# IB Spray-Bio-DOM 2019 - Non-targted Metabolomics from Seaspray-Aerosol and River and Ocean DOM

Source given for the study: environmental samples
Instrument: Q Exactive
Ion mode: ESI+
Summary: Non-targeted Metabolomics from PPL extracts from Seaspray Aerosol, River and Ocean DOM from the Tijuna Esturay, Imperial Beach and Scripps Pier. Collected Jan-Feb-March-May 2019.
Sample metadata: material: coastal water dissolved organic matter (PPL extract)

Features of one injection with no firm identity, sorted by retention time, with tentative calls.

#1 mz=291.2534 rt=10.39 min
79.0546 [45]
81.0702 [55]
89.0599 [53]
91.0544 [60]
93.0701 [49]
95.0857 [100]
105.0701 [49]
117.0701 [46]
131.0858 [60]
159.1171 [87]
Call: Tentatively 2-[2-(2-decoxyethoxy)ethoxy]ethanol, CCCCCCCCCCOCCOCCOCCO or a related isomer (C16H34O4, [M+H]+). Estimated probability 0.50.
Chance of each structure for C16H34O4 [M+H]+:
2-[2-(2-decoxyethoxy)ethoxy]ethanol, CCCCCCCCCCOCCOCCOCCO, p=16%
not listed, p=84%
Peak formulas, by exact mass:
79.0546: C6H7+
81.0702: C6H9+
91.0544: C7H7+
93.0701: C7H9+ loss of C9H26O4
95.0857: C7H11+ loss of C9H24O4
105.0701: C8H9+ loss of C8H26O4

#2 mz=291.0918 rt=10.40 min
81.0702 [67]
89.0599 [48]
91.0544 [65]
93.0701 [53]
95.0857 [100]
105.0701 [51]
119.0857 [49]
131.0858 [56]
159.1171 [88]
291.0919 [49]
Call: By mass alone: 119.0857 C9H11+, 105.0701 C8H9+, 95.0857 C7H11+, 93.0701 C7H9+, 91.0544 C7H7+, 89.0599 C4H9O2+, 81.0702 C6H9+. Commonly read as 91.0544 (benzyl or tropylium), 89.0599 (polyethylene glycol unit), though other structures fit.

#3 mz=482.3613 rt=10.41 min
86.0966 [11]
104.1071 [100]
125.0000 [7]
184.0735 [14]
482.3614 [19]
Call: Likely the lipid LPC O-16:0 (C24H52NO6P, [M+H]+). Estimated probability 0.84.
Peak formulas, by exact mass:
86.0966: C5H12N+
104.1071: C5H14NO+
125.0000: C2H6O4P+
184.0735: C5H15NO4P+
482.3614: C24H53NO6P+ (precursor)

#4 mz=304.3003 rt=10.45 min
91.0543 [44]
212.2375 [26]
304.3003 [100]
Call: Benzododecinium, CCCCCCCCCCCC[N+](C)(C)Cc1ccccc1 or a close isomer (C21H38N, [M]+). Class: Benzene and substituted derivatives. Estimated probability 0.97.
Chance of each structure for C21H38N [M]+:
Benzododecinium, CCCCCCCCCCCC[N+](C)(C)Cc1ccccc1, p=97%
not listed, p=3%
Peak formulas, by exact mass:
91.0543: C7H7+
212.2375: C14H30N+ loss of C7H8
304.3003: C21H38N+ (precursor)

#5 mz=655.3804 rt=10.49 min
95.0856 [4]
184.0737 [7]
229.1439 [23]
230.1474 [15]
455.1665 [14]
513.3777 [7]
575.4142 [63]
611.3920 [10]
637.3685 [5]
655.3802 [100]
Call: Mass differences fit CO2 to 611.3920. By mass alone: 95.0856 C7H11+.

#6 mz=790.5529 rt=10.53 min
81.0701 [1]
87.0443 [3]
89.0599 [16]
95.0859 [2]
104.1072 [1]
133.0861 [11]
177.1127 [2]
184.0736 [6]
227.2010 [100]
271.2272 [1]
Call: Likely CCCCCCCCCCCC(=O)OCCOCCOCCOCCOCCOCCOCCOCCOCCOCCOCCOCCOCCO or a close isomer (C38H76O15, [M+NH4]+). Estimated probability 0.72.
Chance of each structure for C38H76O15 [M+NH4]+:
CCCCCCCCCCCC(=O)OCCOCCOCCOCCOCCOCCOCCOCCOCCOCCOCCOCCOCCO, p=72%
not listed, p=28%
Peak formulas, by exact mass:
89.0599: C4H9O2+
227.2010: C14H27O2+

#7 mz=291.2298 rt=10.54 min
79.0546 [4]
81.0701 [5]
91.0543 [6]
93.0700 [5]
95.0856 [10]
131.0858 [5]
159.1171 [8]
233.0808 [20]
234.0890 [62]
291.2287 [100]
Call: Best ion formula, uncertain: C17H32NaO2+. A better scan would help confirm this.

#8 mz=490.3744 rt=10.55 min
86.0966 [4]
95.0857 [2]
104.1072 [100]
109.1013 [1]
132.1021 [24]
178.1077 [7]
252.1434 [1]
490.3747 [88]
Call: Likely LDGCC 16:0, CCCCCCCCCCCCCCCC(=O)OCC(O)COC(OCC[N+](C)(C)C)C(=O)[O-] or a close isomer (C26H51NO7, [M+H]+). Estimated probability 0.84.
Chance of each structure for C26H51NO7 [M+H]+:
LDGCC 16:0, CCCCCCCCCCCCCCCC(=O)OCC(O)COC(OCC[N+](C)(C)C)C(=O)[O-], p=84%
not listed, p=16%
Peak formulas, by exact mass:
104.1072: C5H14NO+
132.1021: C6H14NO2+
178.1077: C7H16NO4+
490.3747: C26H52NO7+ (precursor)
